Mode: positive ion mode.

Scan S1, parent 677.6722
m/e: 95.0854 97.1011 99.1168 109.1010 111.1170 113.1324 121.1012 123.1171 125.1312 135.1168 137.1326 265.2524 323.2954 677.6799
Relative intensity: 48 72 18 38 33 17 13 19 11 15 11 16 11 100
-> Low-mass fragments fit 137.1326 C10H17+, 135.1168 C10H15+, 123.1171 C9H15+, 121.1012 C9H13+, 113.1324 C8H17+, 111.1170 C8H15+, 109.1010 C8H13+, 99.1168 C7H15+, 97.1011 C7H13+, 95.0854 C7H11+. Retention time: 4490 s.

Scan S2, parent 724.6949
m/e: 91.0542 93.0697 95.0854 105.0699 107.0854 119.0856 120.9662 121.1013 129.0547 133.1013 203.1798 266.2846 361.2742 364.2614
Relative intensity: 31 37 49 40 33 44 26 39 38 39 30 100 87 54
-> Tentative composition C49H90NO2+. A better scan would help confirm this. Retention time: 4491 s.
Assigned peaks: 91.0542 C7H7+; 93.0697 C7H9+; 95.0854 C7H11+; 105.0699 C8H9+; 107.0854 C8H11+; 119.0856 C9H11+; 121.1013 C9H13+; 133.1013 C10H13+; 203.1798 C15H23+; 266.2846 C18H36N+

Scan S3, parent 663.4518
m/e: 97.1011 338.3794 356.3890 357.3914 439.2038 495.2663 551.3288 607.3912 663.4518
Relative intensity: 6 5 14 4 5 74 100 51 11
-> [M+H]+ of C42H63O4P; best candidate, uncertain: Tris(2,4-di-tert-butylphenyl)phosphate, CC(C)(C)c1ccc(OP(=O)(Oc2ccc(C(C)(C)C)cc2C(C)(C)C)Oc2ccc(C(C)(C)C)cc2C(C)(C)C)c(C(C)(C)C)c1. Retention time: 4496 s.
Ranked candidates for C42H63O4P [M+H]+: Tris(2,4-di-tert-butylphenyl)phosphate, CC(C)(C)c1ccc(OP(=O)(Oc2ccc(C(C)(C)C)cc2C(C)(C)C)Oc2ccc(C(C)(C)C)cc2C(C)(C)C)c(C(C)(C)C)c1: 0.65; not listed: 0.35
Assigned peaks: 97.1011 C7H13+; 439.2038 C26H32O4P+; 495.2663 C30H40O4P+; 551.3288 C34H48O4P+; 607.3912 C38H56O4P+; 663.4518 precursor

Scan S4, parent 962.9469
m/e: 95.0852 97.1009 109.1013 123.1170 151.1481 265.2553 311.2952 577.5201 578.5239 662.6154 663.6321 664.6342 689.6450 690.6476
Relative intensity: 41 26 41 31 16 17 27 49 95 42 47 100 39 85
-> Tentative composition C62H124NO5+. A better scan would help confirm this. Retention time: 4498 s.

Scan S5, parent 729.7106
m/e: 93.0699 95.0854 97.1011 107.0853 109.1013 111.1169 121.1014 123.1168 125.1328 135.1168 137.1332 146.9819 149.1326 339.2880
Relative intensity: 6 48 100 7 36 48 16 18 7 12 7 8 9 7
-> Tentative composition C49H93O3+. A better scan would help confirm this. Retention time: 4516 s.
Assigned peaks: 93.0699 C7H9+; 95.0854 C7H11+; 97.1011 C7H13+; 107.0853 C8H11+; 109.1013 C8H13+; 111.1169 C8H15+; 121.1014 C9H13+; 123.1168 C9H15+; 125.1328 C9H17+; 135.1168 C10H15+; 137.1332 C10H17+; 149.1326 C11H17+

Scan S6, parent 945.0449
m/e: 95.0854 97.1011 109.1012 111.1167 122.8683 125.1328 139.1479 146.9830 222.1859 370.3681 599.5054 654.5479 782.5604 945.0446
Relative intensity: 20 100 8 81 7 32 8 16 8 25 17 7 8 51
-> Low-mass fragments fit 139.1479 C10H19+, 125.1328 C9H17+, 111.1167 C8H15+, 109.1012 C8H13+, 97.1011 C7H13+, 95.0854 C7H11+. Retention time: 4519 s.

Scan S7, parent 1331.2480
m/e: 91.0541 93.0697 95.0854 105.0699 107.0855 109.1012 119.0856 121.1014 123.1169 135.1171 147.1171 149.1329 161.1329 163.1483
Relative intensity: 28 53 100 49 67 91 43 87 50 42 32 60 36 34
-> Low-mass fragments fit 163.1483 C12H19+, 161.1329 C12H17+, 149.1329 C11H17+, 147.1171 C11H15+, 135.1171 C10H15+, 123.1169 C9H15+, 121.1014 C9H13+, 119.0856 C9H11+, 109.1012 C8H13+, 107.0855 C8H11+, 105.0699 C8H9+, 95.0854 C7H11+, 93.0697 C7H9+, 91.0541 C7H7+. Often a marker: 91.0541 (benzyl or tropylium); isomers are possible. Retention time: 4521 s.

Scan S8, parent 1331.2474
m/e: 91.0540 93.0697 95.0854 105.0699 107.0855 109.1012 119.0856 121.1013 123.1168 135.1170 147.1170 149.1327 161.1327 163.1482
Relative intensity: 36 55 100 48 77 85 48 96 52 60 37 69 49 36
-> Low-mass fragments fit 163.1482 C12H19+, 161.1327 C12H17+, 149.1327 C11H17+, 147.1170 C11H15+, 135.1170 C10H15+, 123.1168 C9H15+, 121.1013 C9H13+, 119.0856 C9H11+, 109.1012 C8H13+, 107.0855 C8H11+, 105.0699 C8H9+, 95.0854 C7H11+, 93.0697 C7H9+, 91.0540 C7H7+. Often a marker: 91.0540 (benzyl or tropylium); isomers are possible. Retention time: 4523 s.

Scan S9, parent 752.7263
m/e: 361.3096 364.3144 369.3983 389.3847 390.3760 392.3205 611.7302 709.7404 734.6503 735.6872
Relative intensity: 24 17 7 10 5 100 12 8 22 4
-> Tentative composition C51H94NO2+. A better scan would help confirm this. Much of the strong signal is not assigned to this ion. Retention time: 4538 s.

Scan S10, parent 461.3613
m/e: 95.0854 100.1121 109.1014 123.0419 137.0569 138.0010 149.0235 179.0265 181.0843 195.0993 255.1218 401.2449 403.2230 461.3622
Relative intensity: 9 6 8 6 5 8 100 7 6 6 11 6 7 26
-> Ion C29H49O4+, likely [M+H]+ of C29H48O4; structure open. Likely class: Benzene and substituted derivatives. A better scan would help confirm this. Retention time: 4551 s.
Ranked candidates for C29H48O4 [M+H]+: 1-O-decyl 2-O-undecyl benzene-1,2-dicarboxylate, CCCCCCCCCCCOC(=O)c1ccccc1C(=O)OCCCCCCCCCC: 0.12; 2-henicosoxycarbonylbenzoic acid, CCCCCCCCCCCCCCCCCCCCCOC(=O)c1ccccc1C(=O)O: 0.04; 1-O-octyl 2-O-tridecyl benzene-1,2-dicarboxylate, CCCCCCCCCCCCCOC(=O)c1ccccc1C(=O)OCCCCCCCC: 0.03; not listed: 0.81
Assigned peaks: 95.0854 C7H11+; 109.1014 C8H13+; 149.0235 C8H5O3+; 461.3622 precursor

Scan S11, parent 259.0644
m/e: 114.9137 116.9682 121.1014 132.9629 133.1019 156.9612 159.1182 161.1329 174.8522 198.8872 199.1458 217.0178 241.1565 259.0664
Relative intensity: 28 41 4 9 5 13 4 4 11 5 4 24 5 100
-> Precursor loses C3H6 to 217.0178. Low-mass fragments fit 133.1019 C10H13+, 121.1014 C9H13+. Retention time: 4566 s.

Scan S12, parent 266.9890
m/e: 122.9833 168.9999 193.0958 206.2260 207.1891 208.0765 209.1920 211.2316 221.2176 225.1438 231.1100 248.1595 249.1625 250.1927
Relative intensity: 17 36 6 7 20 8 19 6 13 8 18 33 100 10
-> Likely inorganic or metal-containing ion. A better scan would help confirm this. Retention time: 4576 s.

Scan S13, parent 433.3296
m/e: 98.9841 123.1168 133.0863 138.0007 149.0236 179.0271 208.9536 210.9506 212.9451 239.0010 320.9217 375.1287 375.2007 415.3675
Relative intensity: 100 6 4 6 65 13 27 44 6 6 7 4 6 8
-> Tentative composition C27H45O4+. Retention time: 4577 s.

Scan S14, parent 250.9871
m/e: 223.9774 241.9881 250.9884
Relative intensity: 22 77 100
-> Likely inorganic or metal-containing ion. Retention time: 4582 s.

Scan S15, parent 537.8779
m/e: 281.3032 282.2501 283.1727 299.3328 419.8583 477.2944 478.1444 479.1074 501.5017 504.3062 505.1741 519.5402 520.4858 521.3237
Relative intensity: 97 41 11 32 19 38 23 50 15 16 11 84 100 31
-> Likely inorganic or metal-containing ion. A better scan would help confirm this. Retention time: 4589 s.

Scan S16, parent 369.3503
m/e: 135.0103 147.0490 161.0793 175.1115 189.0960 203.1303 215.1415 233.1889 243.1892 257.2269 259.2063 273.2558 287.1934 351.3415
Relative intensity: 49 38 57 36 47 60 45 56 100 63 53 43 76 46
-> Ion formula C27H45+; adduct and structure open. A better scan would help confirm this. Much of the strong signal is not assigned to this ion. Retention time: 4597 s.

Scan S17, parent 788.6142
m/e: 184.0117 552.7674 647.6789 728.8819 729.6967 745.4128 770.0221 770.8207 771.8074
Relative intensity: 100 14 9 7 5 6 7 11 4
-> Tentative composition C44H87NO8P+. Retention time: 4607 s.

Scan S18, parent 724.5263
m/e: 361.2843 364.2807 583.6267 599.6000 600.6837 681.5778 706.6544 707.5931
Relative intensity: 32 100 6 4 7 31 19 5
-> Ion formula C41H75NO7P+; adduct and structure open. A better scan would help confirm this. Retention time: 4608 s.

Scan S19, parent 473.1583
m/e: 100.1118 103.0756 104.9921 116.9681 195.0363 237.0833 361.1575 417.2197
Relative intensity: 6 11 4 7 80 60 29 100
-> Possibly a dimer of the ion at 237.0833. Low-mass fragments fit 103.0756 C5H11O2+, 100.1118 C6H14N+. Retention time: 4608 s.

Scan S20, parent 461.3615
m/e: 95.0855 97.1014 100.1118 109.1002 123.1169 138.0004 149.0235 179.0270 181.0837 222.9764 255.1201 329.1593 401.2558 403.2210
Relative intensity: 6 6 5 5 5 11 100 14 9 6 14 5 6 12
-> Tentative composition C29H49O4+. Retention time: 4617 s.
Ranked candidates for C29H48O4 [M+H]+: 1-O-decyl 2-O-undecyl benzene-1,2-dicarboxylate, CCCCCCCCCCCOC(=O)c1ccccc1C(=O)OCCCCCCCCCC: 0.11; 2-henicosoxycarbonylbenzoic acid, CCCCCCCCCCCCCCCCCCCCCOC(=O)c1ccccc1C(=O)O: 0.04; not listed: 0.85
Assigned peaks: 95.0855 C7H11+; 97.1014 C7H13+; 123.1169 C9H15+; 149.0235 C8H5O3+

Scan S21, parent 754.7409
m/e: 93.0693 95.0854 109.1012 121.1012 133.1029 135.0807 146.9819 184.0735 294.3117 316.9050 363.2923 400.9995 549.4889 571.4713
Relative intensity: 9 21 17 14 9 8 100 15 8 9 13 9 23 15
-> Low-mass fragments fit 135.0807 C9H11O+, 121.1012 C9H13+, 109.1012 C8H13+, 95.0854 C7H11+, 93.0693 C7H9+. Retention time: 4618 s.

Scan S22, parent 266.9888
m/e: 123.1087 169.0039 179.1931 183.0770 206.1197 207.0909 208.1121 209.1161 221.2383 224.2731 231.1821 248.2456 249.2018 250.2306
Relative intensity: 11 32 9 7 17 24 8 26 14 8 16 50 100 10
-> Likely inorganic or metal-containing ion. A better scan would help confirm this. Retention time: 4633 s.

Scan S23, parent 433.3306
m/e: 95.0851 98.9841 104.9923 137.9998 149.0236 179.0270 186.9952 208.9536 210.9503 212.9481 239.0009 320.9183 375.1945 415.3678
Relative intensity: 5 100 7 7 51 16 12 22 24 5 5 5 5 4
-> Tentative composition C27H45O4+. A better scan would help confirm this. Retention time: 4639 s.

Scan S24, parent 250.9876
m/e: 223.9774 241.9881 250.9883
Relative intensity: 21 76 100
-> Likely inorganic or metal-containing ion. Retention time: 4649 s.

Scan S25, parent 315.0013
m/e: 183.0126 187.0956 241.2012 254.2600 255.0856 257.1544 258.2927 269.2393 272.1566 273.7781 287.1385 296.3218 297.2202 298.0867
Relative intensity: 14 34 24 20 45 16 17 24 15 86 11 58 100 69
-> Likely inorganic or metal-containing ion. A better scan would help confirm this. Retention time: 4654 s.

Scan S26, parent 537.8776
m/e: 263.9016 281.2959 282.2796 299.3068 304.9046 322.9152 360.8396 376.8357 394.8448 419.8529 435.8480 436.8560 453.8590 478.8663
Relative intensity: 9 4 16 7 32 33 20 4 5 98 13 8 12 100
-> Likely inorganic or metal-containing ion. Retention time: 4657 s.

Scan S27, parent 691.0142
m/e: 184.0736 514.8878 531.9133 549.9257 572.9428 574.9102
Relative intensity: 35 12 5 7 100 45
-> Likely inorganic or metal-containing ion. Retention time: 4679 s.

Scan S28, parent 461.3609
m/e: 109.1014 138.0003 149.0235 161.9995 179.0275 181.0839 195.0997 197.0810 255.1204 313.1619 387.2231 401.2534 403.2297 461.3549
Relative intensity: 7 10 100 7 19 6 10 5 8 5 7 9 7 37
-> Tentative composition C29H49O4+. Retention time: 4681 s.
Ranked candidates for C29H48O4 [M+H]+: 1-O-decyl 2-O-undecyl benzene-1,2-dicarboxylate, CCCCCCCCCCCOC(=O)c1ccccc1C(=O)OCCCCCCCCCC: 0.11; 2-henicosoxycarbonylbenzoic acid, CCCCCCCCCCCCCCCCCCCCCOC(=O)c1ccccc1C(=O)O: 0.04; not listed: 0.85
Assigned peaks: 109.1014 C8H13+; 149.0235 C8H5O3+; 197.0810 C10H13O4+

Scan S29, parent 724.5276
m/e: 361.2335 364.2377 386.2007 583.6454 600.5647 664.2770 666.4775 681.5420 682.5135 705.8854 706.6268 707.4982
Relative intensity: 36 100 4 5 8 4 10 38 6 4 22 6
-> Ion formula C41H75NO7P+; adduct and structure open. A better scan would help confirm this. Retention time: 4689 s.

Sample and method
Source: Homo sapiens
Acquired on: LTQ Orbitrap Velos
Material: Calu-3 2B4 cells
Treatment: icMERS-CoV infection
Time: 7 hours
Method: lipidomics, positive mode
Dataset: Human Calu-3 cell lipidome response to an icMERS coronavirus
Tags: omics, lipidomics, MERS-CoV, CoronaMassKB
